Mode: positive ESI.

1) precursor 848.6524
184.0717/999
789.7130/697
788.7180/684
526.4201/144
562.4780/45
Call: Tentative composition C50H91NO7P+. tR 22.8 min.

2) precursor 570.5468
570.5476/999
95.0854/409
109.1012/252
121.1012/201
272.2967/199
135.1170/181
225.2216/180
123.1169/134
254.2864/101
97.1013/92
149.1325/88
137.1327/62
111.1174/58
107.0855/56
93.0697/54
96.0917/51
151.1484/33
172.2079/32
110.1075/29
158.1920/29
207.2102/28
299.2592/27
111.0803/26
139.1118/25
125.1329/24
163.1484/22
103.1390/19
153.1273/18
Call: Tentative composition C35H72NO4+. A better scan would help confirm this. Estimated probability 0.76. tR 22.7 min.
Peaks:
  93.0697 C7H9+
  95.0854 C7H11+
  97.1013 C7H13+
  107.0855 C8H11+
  109.1012 C8H13+
  111.0803 C7H11O+
  111.1174 C8H15+
  121.1012 C9H13+
  123.1169 C9H15+
  125.1329 C9H17+
  135.1170 C10H15+
  137.1327 C10H17+
  139.1118 C9H15O+
  149.1325 C11H17+
  151.1484 C11H19+
  153.1273 C10H17O+
  163.1484 C12H19+
  207.2102 C15H27+
  225.2216 C15H29O+
  299.2592 C18H35O3+
  570.5476 precursor

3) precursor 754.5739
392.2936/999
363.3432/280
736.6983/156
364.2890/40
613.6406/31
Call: The ion is C43H81NO7P+. A better scan would help confirm this. Estimated probability 0.98. tR 22.5 min.

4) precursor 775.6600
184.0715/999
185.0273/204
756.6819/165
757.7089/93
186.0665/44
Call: Tentative composition C44H90N2O6P+. What was isolated is the M+2 isotope of that ion. tR 22.7 min.

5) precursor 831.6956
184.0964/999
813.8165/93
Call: Tentative composition C47H96N2O7P+. A better scan would help confirm this. Estimated probability 0.81. tR 22.6 min.
Peaks:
  184.0964 C9H14NO3+

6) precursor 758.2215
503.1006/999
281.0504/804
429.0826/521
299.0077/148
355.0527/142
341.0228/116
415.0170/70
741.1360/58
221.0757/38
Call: Reads as siloxane background ion. Estimated probability 0.95. tR 22.8 min.

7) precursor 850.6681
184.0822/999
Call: Tentative composition C50H93NO7P+. A better scan would help confirm this. tR 22.9 min.

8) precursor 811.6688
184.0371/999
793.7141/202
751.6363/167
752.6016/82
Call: A weak lead: SM 42:3;O2, C47H91N2O6P, [M+H]+. Estimated probability 0.55. tR 22.5 min.
Peaks:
  184.0371 C4H11NO5P+
  751.6363 C46H88O5P+ (loss of CH4N2O)

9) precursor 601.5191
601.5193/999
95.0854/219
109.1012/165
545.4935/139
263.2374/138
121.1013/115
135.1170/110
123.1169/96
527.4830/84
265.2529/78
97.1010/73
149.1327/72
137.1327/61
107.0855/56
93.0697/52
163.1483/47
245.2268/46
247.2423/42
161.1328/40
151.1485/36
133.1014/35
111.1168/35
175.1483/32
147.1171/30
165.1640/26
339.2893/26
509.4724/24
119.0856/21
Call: Tentative composition C39H69O4+. Estimated probability 0.85. tR 22.5 min.
Peaks:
  93.0697 C7H9+
  95.0854 C7H11+
  97.1010 C7H13+
  107.0855 C8H11+
  109.1012 C8H13+
  111.1168 C8H15+
  119.0856 C9H11+
  121.1013 C9H13+
  123.1169 C9H15+
  133.1014 C10H13+
  135.1170 C10H15+
  137.1327 C10H17+
  147.1171 C11H15+
  149.1327 C11H17+
  151.1485 C11H19+
  161.1328 C12H17+
  163.1483 C12H19+
  165.1640 C12H21+
  175.1483 C13H19+
  245.2268 C18H29+
  247.2423 C18H31+
  263.2374 C18H31O+
  265.2529 C18H33O+
  339.2893 C21H39O3+
  509.4724 C36H61O+ (loss of C3H8O3)
  527.4830 C36H63O2+ (loss of C3H6O2)
  545.4935 C36H65O3+ (loss of C3H4O)
  601.5193 precursor

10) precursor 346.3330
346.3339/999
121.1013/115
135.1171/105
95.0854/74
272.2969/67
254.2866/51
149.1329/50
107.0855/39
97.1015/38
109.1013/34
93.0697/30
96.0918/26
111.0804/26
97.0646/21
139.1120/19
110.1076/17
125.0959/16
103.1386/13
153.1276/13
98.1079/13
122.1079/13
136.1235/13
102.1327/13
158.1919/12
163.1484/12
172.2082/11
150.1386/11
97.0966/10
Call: Fragments with one fitting formula: 139.1120 C9H15O+, 135.1171 C10H15+, 121.1013 C9H13+, 111.0804 C7H11O+, 109.1013 C8H13+, 107.0855 C8H11+, 97.1015 C7H13+, 95.0854 C7H11+, 93.0697 C7H9+. Formula candidates: C20H44NO3+, score 0.22. tR 22.8 min.

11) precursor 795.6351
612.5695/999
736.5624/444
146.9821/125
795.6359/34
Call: C44H89N2NaO6P+; most likely C44H89N2O6P as [M+Na]+. No structure assigned. Likely class: Sphingolipids. Estimated probability 0.78. tR 22.7 min.
Peaks:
  146.9821 C2H5NaO4P+
  736.5624 C41H80NNaO6P+ (loss of C3H9N)
  795.6359 precursor

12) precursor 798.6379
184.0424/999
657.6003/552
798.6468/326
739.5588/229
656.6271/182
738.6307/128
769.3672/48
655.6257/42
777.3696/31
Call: Tentative composition C46H89NO7P+. A better scan would help confirm this. tR 22.5 min.

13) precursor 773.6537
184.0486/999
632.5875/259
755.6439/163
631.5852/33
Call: Tentative composition C44H90N2O6P+. A better scan would help confirm this. tR 22.5 min.

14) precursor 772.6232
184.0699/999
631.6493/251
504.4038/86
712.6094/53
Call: Tentative composition C44H87NO7P+. tR 22.8 min.

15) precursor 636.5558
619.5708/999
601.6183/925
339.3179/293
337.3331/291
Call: Tentative composition C39H74NO5+. A better scan would help confirm this. Some main peaks are unassigned, so the spectrum may be mixed. tR 22.5 min.

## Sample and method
Species: Homo sapiens
Acquired on: LTQ Velos ETD
This injection: material: blood plasma; clinical group: undiagnosed disease network participant (proband or relative); method: LC-MS/MS lipidomics positive mode
Project: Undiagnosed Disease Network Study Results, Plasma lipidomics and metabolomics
